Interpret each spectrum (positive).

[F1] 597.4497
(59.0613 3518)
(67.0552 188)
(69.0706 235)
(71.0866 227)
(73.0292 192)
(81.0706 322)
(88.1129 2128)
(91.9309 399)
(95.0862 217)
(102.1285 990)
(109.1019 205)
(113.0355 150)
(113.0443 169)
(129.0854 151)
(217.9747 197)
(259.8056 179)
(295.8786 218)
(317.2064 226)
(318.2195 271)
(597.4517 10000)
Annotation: Tentative composition C36H62NaO5+. This ion alone may not settle the call. tR 6.5 min.

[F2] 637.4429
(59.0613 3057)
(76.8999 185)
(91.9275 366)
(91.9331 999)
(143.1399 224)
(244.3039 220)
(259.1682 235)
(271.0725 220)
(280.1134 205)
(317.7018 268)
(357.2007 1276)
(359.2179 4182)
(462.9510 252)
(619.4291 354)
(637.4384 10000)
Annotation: Small ions: 59.0613 C2H7N2+. Candidate ion formulas, none certain: C33H62N2NaO8+, score 0.12. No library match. tR 6.5 min.

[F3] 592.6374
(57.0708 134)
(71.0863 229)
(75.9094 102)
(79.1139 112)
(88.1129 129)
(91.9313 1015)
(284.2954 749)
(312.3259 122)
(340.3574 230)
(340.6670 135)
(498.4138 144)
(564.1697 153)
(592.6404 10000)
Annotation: Tentative composition C40H82NO+. tR 16.3 min.

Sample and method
Species: Homo sapiens
Mass spectrometer: Q-Exactive
Preparation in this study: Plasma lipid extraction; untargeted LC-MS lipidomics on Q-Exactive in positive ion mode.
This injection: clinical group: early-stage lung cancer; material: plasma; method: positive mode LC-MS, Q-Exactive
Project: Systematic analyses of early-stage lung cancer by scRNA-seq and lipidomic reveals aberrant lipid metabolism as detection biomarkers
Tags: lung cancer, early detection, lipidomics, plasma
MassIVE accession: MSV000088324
